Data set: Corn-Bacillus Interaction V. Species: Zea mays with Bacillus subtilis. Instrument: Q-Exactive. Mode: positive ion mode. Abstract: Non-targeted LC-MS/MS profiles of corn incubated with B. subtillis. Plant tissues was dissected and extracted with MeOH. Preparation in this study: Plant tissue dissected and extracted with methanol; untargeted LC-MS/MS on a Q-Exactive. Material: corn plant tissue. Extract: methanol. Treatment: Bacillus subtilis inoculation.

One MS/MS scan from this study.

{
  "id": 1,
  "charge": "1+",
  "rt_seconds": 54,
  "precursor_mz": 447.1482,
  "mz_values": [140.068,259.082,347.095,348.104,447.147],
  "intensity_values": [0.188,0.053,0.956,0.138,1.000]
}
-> Formula candidates: C22H22F3N4OS+ (82% of fragment height). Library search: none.
